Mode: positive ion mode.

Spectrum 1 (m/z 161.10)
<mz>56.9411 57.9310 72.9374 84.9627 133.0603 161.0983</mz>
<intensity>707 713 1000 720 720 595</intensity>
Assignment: Reads as inorganic or metal-containing ion. This scan alone may not settle the call. Elutes at 7.4 min.

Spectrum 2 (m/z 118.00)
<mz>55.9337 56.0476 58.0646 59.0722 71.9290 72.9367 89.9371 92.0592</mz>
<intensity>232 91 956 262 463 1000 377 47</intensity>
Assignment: Reads as inorganic or metal-containing ion. Elutes at 7.4 min.

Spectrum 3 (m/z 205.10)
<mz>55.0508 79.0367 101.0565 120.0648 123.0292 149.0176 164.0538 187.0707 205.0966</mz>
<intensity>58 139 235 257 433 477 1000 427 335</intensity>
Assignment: Reads as inorganic or metal-containing ion. This scan alone may not settle the call. Elutes at 7.4 min.

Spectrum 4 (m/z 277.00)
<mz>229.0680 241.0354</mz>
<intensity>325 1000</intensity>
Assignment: Reads as inorganic or metal-containing ion. This scan alone may not settle the call. The spectrum may be mixed. Elutes at 7.4 min.

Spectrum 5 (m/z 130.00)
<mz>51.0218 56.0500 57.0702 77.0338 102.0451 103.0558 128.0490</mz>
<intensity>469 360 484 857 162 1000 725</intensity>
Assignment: Reads as inorganic or metal-containing ion. This scan alone may not settle the call. Elutes at 7.4 min.

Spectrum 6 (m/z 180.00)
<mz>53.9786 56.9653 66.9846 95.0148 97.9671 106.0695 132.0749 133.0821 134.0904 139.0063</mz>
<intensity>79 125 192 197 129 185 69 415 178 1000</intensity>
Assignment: Likely calcium adduct ion: CaC6H8N2S+. Elutes at 7.4 min.

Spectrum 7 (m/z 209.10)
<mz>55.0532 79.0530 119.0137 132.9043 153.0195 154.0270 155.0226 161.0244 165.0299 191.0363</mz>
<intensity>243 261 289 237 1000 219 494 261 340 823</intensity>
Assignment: Reads as inorganic or metal-containing ion. This scan alone may not settle the call. Elutes at 7.4 min.

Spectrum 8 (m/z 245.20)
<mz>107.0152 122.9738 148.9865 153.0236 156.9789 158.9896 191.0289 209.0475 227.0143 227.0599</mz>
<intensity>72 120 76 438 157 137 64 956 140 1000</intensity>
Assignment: Reads as inorganic or metal-containing ion. This scan alone may not settle the call. Elutes at 7.4 min.

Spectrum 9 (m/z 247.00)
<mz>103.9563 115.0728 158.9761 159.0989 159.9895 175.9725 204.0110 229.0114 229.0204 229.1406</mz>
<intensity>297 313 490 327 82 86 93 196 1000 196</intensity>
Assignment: Reads as inorganic or metal-containing ion. This scan alone may not settle the call. Elutes at 7.4 min.

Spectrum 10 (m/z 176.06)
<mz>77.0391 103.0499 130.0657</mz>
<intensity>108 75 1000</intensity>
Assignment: Reads as inorganic or metal-containing ion. This scan alone may not settle the call. Elutes at 7.4 min.

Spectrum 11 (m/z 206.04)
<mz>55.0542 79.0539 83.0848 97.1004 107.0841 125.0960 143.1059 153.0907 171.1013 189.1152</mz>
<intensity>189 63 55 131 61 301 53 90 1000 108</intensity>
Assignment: Reads as inorganic or metal-containing ion. This scan alone may not settle the call. Elutes at 7.4 min.

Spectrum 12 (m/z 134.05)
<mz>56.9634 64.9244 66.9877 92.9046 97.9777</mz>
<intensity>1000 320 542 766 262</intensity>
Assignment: Reads as inorganic or metal-containing ion. This scan alone may not settle the call. Elutes at 7.4 min.

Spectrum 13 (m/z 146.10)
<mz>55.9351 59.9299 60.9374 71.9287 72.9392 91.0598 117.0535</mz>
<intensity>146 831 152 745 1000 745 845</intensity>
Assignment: Reads as inorganic or metal-containing ion. This scan alone may not settle the call. Elutes at 7.4 min.

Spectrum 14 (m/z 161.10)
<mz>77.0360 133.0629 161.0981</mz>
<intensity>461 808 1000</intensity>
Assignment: Reads as inorganic or metal-containing ion. This scan alone may not settle the call. Elutes at 7.4 min.

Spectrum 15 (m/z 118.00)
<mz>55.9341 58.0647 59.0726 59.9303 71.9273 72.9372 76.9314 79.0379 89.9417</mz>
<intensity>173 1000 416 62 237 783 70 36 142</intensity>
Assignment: Reads as inorganic or metal-containing ion. Elutes at 7.4 min.

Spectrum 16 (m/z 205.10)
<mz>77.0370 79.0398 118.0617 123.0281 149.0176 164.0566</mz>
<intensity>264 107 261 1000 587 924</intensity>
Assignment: Reads as inorganic or metal-containing ion. This scan alone may not settle the call. Elutes at 7.4 min.

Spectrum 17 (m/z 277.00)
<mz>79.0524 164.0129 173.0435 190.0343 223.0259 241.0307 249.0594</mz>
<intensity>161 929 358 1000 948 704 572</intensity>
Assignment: Reads as inorganic or metal-containing ion. This scan alone may not settle the call. Elutes at 7.4 min.

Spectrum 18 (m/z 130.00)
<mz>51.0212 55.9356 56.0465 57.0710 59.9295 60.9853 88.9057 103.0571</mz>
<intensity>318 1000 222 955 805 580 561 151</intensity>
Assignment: Reads as inorganic or metal-containing ion. Elutes at 7.4 min.

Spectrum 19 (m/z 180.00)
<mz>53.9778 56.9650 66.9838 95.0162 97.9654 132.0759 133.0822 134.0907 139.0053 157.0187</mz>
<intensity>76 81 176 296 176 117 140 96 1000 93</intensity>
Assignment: Likely calcium adduct ion: CaC6H8N2S+. Elutes at 7.4 min.

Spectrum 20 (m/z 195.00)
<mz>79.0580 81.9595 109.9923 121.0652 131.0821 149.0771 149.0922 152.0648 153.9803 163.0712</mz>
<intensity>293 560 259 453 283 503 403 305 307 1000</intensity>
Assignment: No confident formula. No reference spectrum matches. Elutes at 7.4 min.

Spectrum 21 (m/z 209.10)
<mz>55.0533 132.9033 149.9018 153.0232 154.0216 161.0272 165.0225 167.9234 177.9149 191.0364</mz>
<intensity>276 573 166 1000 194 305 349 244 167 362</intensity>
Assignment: Reads as inorganic or metal-containing ion. This scan alone may not settle the call. Elutes at 7.4 min.

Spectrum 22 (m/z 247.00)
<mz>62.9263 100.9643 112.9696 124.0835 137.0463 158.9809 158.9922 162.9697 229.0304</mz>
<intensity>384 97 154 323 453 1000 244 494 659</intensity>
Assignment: Reads as inorganic or metal-containing ion. This scan alone may not settle the call. Elutes at 7.4 min.

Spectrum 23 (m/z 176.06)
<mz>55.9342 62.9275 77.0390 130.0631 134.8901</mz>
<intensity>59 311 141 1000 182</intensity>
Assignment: Reads as inorganic or metal-containing ion. This scan alone may not settle the call. Elutes at 7.4 min.

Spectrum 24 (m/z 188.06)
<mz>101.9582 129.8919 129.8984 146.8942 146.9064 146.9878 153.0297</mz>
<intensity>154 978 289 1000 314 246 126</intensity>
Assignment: Reads as inorganic or metal-containing ion. Elutes at 7.5 min.

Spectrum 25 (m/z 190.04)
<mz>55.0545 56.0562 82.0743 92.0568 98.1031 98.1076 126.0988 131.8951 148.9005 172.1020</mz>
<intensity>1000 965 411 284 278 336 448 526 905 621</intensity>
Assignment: Reads as inorganic or metal-containing ion. This scan alone may not settle the call. Elutes at 7.5 min.

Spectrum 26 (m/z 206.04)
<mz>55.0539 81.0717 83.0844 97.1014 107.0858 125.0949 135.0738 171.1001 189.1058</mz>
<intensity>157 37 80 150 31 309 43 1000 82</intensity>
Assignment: Reads as inorganic or metal-containing ion. This scan alone may not settle the call. Elutes at 7.5 min.

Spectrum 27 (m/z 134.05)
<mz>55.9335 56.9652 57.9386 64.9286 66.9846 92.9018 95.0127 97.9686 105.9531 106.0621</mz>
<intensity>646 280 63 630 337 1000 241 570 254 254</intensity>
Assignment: Reads as inorganic or metal-containing ion. This scan alone may not settle the call. Elutes at 7.5 min.

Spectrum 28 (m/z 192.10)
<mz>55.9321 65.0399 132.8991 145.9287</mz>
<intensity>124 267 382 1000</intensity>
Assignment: Reads as inorganic or metal-containing ion. This scan alone may not settle the call. Elutes at 7.5 min.

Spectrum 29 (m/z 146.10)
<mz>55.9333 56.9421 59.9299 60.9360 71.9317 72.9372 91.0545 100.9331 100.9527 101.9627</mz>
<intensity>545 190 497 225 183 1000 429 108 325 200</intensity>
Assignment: Reads as inorganic or metal-containing ion. Elutes at 7.5 min.

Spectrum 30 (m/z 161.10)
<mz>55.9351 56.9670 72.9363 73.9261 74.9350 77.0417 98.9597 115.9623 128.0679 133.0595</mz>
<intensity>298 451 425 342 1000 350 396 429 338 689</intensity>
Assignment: Reads as inorganic or metal-containing ion. This scan alone may not settle the call. Elutes at 7.5 min.

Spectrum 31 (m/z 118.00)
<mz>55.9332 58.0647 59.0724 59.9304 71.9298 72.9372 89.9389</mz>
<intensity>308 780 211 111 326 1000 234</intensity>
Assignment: Reads as inorganic or metal-containing ion. Elutes at 7.5 min.

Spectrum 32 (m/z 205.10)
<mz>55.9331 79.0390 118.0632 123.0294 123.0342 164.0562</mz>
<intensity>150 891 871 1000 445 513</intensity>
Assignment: Reads as inorganic or metal-containing ion. This scan alone may not settle the call. Elutes at 7.5 min.

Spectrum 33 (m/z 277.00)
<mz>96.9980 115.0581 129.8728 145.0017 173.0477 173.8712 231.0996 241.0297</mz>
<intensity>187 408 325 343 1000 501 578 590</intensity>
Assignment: Reads as inorganic or metal-containing ion. This scan alone may not settle the call. Elutes at 7.5 min.

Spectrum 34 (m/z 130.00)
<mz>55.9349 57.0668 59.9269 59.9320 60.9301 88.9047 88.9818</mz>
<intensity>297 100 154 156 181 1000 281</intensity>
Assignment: Reads as inorganic or metal-containing ion. This scan alone may not settle the call. Elutes at 7.5 min.

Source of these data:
Organism or sample type: Mus musculus
Acquired on: ABI Sciex 5600 TripleTOF
Material: serum
Genotype: wild type
Treatment: untreated control
Sample: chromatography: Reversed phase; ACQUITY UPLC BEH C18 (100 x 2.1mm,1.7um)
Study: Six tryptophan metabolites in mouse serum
